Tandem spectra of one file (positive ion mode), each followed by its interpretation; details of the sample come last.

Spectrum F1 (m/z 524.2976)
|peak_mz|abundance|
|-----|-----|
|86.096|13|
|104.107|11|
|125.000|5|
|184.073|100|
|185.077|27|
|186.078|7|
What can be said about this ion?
Tentatively the lipid PC 16:1;O (C24H46NO9P, [M+H]+). Observed at 313 s.
Peak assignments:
- 86.096 C5H12N+
- 104.107 C5H14NO+
- 125.000 C2H6O4P+
- 184.073 C5H15NO4P+

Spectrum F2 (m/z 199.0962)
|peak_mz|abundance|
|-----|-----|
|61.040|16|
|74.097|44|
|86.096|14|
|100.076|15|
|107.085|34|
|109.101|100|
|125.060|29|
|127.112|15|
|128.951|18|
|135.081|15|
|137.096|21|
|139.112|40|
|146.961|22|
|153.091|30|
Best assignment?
Mass differences fit CH2O2 to 153.091, CH2O2 + H2O to 135.081. By mass alone: 109.101 C8H13+, 107.085 C8H11+. No confident formula. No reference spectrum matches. Observed at 147 s.

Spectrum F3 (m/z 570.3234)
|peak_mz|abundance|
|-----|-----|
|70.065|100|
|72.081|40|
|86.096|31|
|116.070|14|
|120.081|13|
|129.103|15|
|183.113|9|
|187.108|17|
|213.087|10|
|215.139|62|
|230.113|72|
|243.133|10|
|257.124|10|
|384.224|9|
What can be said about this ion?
Ion C25H44N7O8+, likely [M+H]+ of C25H43N7O8; structure open. Likely class: Polypeptides. This scan alone may not settle the call. Observed at 111 s.
Peak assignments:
- 70.065 C4H8N+
- 72.081 C4H10N+
- 86.096 C5H12N+
- 116.070 C5H10NO2+
- 120.081 C8H10N+
- 129.103 C6H13N2O+
- 183.113 C9H15N2O2+
- 187.108 C8H15N2O3+
- 215.139 C10H19N2O3+
- 230.113 C9H16N3O4+
- 384.224 C17H30N5O5+ (loss of C8H14N2O3)

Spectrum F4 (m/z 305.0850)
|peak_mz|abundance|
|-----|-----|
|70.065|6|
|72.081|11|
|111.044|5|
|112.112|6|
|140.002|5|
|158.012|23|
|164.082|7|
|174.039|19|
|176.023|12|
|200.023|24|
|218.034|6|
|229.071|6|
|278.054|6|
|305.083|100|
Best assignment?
By mass alone: 72.081 C4H10N+, 70.065 C4H8N+. No confident formula. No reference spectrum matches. Observed at 20 s.

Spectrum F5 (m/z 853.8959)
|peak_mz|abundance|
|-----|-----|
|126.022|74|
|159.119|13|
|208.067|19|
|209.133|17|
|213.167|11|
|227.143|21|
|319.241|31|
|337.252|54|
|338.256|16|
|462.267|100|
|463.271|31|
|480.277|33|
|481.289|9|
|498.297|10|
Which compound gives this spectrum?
No confident formula. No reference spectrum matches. Observed at 198 s.

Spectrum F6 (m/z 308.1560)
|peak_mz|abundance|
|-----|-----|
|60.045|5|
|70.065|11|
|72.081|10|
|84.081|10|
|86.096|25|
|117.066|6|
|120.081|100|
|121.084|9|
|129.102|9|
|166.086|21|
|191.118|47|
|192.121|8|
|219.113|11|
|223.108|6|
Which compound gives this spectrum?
Tentative composition C13H23N3NaO4+. This spectrum alone may not be enough to confirm it. Observed at 74 s.
Peak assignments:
- 60.045 C2H6NO+
- 70.065 C4H8N+
- 72.081 C4H10N+
- 84.081 C5H10N+
- 86.096 C5H12N+
- 117.066 C4H9N2O2+ (loss of C9H14NNaO2)
- 120.081 C8H10N+ (loss of C5H13N2NaO4)
- 129.102 C6H13N2O+ (loss of C7H10NNaO3)
- 166.086 C9H12NO2+ (loss of C4H11N2NaO2)
- 191.118 C11H15N2O+ (loss of C2H8NNaO3)
- 219.113 C12H15N2O2+ (loss of CH8NNaO2)
- 223.108 C11H15N2O3+ (loss of C2H8NNaO)

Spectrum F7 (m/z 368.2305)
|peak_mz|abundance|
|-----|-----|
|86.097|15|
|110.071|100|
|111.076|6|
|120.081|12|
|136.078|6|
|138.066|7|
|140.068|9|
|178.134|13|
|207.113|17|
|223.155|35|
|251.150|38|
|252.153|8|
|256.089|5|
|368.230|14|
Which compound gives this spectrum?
Tentatively CC(C)CC(N)C(=O)NC(Cc1cnc[nH]1)C(=O)NC(C(=O)O)C(C)C or a related isomer (C17H29N5O4, [M+H]+). Observed at 50 s.
Peak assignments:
- 86.097 C5H12N+
- 110.071 C5H8N3+
- 120.081 C8H10N+
- 138.066 C6H8N3O+
- 178.134 C10H16N3+ (loss of C7H14N2O4)
- 207.113 C11H15N2O2+ (loss of C6H15N3O2)
- 223.155 C11H19N4O+ (loss of C6H11NO3)
- 251.150 C12H19N4O2+ (loss of C5H11NO2)
- 368.230 C17H30N5O4+ (precursor)

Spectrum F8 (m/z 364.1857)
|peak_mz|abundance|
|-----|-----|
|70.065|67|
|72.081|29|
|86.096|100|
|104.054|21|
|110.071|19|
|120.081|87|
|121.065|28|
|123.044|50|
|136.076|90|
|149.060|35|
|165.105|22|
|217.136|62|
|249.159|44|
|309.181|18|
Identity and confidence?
By mass alone: 120.081 C8H10N+, 86.096 C5H12N+, 72.081 C4H10N+, 70.065 C4H8N+. No confident formula. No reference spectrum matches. Observed at 85 s.

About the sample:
Organism: Mus musculus
Acquired on: Q-Exactive
Preparation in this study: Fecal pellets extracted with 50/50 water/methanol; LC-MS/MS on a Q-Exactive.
Material: feces
Cage: 4
Genotype: LDLR knockout
Latitude and longitude as deposited: 32.84 N, 117.26 W
Extract: 50/50 water/methanol
Setting: On counter
Medium: high-fat diet
Time: collection 3
Treatment: room air control
Dose: 8 weeks
Project: Mouse Fecal Metabolites
MassIVE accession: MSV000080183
